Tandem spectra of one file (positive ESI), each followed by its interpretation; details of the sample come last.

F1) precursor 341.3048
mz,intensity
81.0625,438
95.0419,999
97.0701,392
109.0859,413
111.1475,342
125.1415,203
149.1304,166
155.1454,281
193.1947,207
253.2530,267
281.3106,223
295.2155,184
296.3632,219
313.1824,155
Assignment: Best ion formula, uncertain: C21H41O3+. Much of the strong signal is not assigned to this ion. Elutes at 1799 s.

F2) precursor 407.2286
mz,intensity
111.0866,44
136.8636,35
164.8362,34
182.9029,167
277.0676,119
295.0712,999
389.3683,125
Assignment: Composition C20H39O4S2+; not identified further. This scan alone may not settle the call. Much of the strong signal is not assigned to this ion. Elutes at 1813 s.

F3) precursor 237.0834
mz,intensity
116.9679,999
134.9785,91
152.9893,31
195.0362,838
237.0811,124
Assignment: Probably not a sample metabolite as such: calcium adduct ion, CaC8H21O3S+. Estimated probability 0.93. Elutes at 1814 s.

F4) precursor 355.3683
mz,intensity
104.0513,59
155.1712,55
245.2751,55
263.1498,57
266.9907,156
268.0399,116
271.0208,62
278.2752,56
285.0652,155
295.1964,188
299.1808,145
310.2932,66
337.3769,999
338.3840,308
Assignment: Reads as siloxane background ion. This scan alone may not settle the call. Estimated probability 0.93. Elutes at 1823 s.

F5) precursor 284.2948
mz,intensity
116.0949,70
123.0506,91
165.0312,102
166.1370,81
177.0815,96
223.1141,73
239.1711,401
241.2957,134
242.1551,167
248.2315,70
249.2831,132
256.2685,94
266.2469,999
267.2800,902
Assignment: Best ion formula, uncertain: C18H38NO+. Much of the strong signal is not assigned to this ion. Elutes at 1831 s.

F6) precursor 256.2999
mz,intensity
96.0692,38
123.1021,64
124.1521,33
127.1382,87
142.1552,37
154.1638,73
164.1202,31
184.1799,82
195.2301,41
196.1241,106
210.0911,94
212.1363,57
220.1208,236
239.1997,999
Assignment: Best ion formula, uncertain: C17H38N+. Much of the strong signal is not assigned to this ion. Elutes at 1844 s.

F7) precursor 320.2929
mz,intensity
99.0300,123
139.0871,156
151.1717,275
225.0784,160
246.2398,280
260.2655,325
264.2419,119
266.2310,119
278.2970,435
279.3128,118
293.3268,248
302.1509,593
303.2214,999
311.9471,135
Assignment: Best ion formula, uncertain: C19H39NNaO+. Another ion of the same compound would help confirm this. Much of the strong signal is not assigned to this ion. Elutes at 1856 s.

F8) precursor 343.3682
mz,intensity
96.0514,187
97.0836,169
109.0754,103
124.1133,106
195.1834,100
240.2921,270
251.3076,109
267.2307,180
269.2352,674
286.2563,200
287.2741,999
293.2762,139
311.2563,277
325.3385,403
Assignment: By mass alone: 109.0754 C6H9N2+. No formula scored well. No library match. Elutes at 1857 s.

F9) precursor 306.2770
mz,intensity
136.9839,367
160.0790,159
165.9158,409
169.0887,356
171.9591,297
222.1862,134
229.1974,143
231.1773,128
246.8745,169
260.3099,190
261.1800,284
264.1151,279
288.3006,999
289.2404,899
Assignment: Best ion formula, uncertain: C18H37NNaO+. Another ion of the same compound would help confirm this. Much of the strong signal is not assigned to this ion. Elutes at 1859 s.

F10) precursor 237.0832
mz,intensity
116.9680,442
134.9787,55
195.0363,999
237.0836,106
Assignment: Probably not a sample metabolite as such: calcium adduct ion, CaC8H21O3S+. Estimated probability 0.93. Elutes at 1869 s.

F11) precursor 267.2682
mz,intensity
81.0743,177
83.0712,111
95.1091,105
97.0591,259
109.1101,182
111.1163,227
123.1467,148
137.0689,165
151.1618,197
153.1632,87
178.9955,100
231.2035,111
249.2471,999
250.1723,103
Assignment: Best ion formula, uncertain: C18H35O+. Much of the strong signal is not assigned to this ion. Elutes at 1875 s.

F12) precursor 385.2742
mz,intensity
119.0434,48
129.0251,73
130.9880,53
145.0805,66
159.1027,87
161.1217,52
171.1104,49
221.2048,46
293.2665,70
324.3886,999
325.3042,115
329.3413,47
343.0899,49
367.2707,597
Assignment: Best ion formula, uncertain: C25H37O3+. This scan alone may not settle the call. Much of the strong signal is not assigned to this ion. Elutes at 1885 s.

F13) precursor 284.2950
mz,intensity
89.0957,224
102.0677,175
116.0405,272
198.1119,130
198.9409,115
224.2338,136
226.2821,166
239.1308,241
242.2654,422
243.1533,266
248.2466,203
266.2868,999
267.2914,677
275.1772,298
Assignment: Best ion formula, uncertain: C18H38NO+. Elutes at 1889 s.

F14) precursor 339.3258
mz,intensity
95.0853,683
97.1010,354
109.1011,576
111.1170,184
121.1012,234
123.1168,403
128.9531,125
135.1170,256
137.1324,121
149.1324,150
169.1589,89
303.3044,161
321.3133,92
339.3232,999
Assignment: Neutral losses: 2 H2O to 303.3044. Formula candidates: C22H43O2+ (70% of fragment height). If right, neutral C22H42O2, [M+H]+. Under C22H43O2+: assigned ions: 303.3044 C22H39+, 169.1589 C11H21O+, 149.1324 C11H17+, 137.1324 C10H17+, 135.1170 C10H15+, 123.1168 C9H15+, 121.1012 C9H13+, 111.1170 C8H15+, 109.1011 C8H13+, 97.1010 C7H13+, 95.0853 C7H11+. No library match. Elutes at 1893 s.

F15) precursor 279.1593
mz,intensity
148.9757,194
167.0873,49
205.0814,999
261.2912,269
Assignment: Composition C16H23O4+; not identified further. This scan alone may not settle the call. Much of the strong signal is not assigned to this ion. Elutes at 1903 s.

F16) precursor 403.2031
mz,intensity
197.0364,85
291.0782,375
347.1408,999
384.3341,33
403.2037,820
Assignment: Best ion formula, uncertain: C23H32O4P+. Estimated probability 0.60. Elutes at 1907 s.
Peak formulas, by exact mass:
  m/z 403.2037 C23H32O4P+ (precursor)
  m/z 347.1408 C19H24O4P+ (C4H8 lost)
  m/z 291.0782 C15H16O4P+ (C8H16 lost)
  m/z 197.0364 C9H10O3P+
Structure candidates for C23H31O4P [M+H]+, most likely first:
  Cc1cc2c(c(C(C)(C)C)c1)OP(=O)(O)Oc1c(cc(C)cc1C(C)(C)C)C2, p=0.16
  none of these, p=0.84

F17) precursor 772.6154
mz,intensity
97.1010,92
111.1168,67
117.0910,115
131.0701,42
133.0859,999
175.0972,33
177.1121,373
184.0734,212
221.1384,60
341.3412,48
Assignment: Tentatively CCCCCCCCCCCCCCCCCCOCCOCCOCCOCCOCCOCCOCCOCCOCCOCCOCCO or a related isomer (C40H82O12, [M+NH4]+). Likely class: Organooxygen compounds. Estimated probability 0.59. Elutes at 1912 s.
Peak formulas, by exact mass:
  m/z 341.3412 C22H45O2+
  m/z 221.1384 C10H21O5+
  m/z 184.0734 C9H12O4+•
  m/z 177.1121 C8H17O4+
  m/z 133.0859 C6H13O3+
  m/z 131.0701 C6H11O3+
  m/z 117.0910 C6H13O2+
  m/z 111.1168 C8H15+
  m/z 97.1010 C7H13+
Structure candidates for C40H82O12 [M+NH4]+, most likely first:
  CCCCCCCCCCCCCCCCCCOCCOCCOCCOCCOCCOCCOCCOCCOCCOCCOCCO, p=0.59
  none of these, p=0.41

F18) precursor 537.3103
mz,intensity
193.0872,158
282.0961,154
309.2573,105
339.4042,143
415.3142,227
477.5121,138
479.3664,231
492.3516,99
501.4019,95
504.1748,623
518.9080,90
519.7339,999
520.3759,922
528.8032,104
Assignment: Best ion formula, uncertain: C31H47NaO4P+. Another ion of the same compound would help confirm this. Elutes at 1920 s.

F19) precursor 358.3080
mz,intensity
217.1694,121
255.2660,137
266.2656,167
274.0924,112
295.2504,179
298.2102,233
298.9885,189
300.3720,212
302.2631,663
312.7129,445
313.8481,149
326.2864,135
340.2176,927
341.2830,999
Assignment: Best ion formula, uncertain: C22H41NNaO+. Another ion of the same compound would help confirm this. Elutes at 1925 s.

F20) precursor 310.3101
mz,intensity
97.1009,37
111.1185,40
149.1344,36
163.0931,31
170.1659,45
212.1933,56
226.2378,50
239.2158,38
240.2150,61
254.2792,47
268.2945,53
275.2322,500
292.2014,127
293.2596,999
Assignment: Best ion formula, uncertain: C20H40NO+. This scan alone may not settle the call. Much of the strong signal is not assigned to this ion. Elutes at 1927 s.

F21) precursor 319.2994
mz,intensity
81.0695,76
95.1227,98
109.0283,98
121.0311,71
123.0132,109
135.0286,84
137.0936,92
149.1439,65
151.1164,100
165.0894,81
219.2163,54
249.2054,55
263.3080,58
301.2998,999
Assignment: Composition C22H39O+; not identified further. This scan alone may not settle the call. Much of the strong signal is not assigned to this ion. Elutes at 1929 s.

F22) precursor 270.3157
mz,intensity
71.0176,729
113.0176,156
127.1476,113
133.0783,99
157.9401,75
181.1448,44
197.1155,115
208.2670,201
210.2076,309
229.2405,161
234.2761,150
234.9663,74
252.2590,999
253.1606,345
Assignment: Composition C18H40N+; not identified further. Much of the strong signal is not assigned to this ion. Elutes at 1936 s.

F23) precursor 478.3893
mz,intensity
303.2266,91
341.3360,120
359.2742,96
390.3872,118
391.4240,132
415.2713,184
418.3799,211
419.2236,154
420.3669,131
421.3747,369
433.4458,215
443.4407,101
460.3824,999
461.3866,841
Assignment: Best ion formula, uncertain: C29H52NO4+. Elutes at 1945 s.

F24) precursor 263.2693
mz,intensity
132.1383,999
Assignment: Best ion formula, uncertain: C14H35N2O2+. Estimated probability 0.84. Elutes at 1947 s.
Peak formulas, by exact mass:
  m/z 132.1383 C7H18NO+ (C7H17NO lost)

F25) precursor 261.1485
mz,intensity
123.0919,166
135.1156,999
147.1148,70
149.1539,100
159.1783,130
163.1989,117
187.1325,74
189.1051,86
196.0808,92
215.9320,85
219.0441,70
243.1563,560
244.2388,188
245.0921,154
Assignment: Best ion formula, uncertain: C16H21O3+. Another ion of the same compound would help confirm this. Much of the strong signal is not assigned to this ion. Elutes at 1954 s.

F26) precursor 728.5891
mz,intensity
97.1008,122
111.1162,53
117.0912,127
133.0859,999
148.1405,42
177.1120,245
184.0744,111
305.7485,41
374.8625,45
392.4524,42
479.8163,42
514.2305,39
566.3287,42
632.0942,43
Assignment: By mass alone: 133.0859 C6H13O3+, 117.0912 C6H13O2+, 111.1162 C8H15+, 97.1008 C7H13+. No formula scored well. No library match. Elutes at 1956 s.

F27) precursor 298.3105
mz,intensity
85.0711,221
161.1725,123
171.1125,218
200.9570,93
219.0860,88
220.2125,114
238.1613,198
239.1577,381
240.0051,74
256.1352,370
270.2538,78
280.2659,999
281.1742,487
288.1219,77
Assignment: Best ion formula, uncertain: C19H40NO+. Much of the strong signal is not assigned to this ion. Elutes at 1969 s.

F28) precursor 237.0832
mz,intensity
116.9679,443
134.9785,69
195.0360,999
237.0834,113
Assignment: Probably not a sample metabolite as such: calcium adduct ion, CaC8H21O3S+. Estimated probability 0.93. Elutes at 1972 s.

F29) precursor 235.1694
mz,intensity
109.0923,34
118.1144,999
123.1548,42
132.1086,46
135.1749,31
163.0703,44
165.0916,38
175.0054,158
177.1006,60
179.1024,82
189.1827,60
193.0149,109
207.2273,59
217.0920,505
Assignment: Best ion formula, uncertain: C15H23O2+. This spectrum alone may not be enough to confirm it. Much of the strong signal is not assigned to this ion. Elutes at 1974 s.

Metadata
Sample origin: Homo sapiens
Mass spectrometer: LTQ Orbitrap Velos
Study design: Primary human lung fibroblasts were infected with recombinant MERS coronavirus (icMERS-CoV) or mock-infected, and cells were collected over a 0 to 48 h time course for lipidomics. The design compares infected with time-matched mock cells, with five replicates per condition.
Method: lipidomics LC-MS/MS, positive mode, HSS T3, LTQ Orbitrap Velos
Time: 12 h
Material: primary lung fibroblasts
Treatment: icMERS-CoV infection
Project: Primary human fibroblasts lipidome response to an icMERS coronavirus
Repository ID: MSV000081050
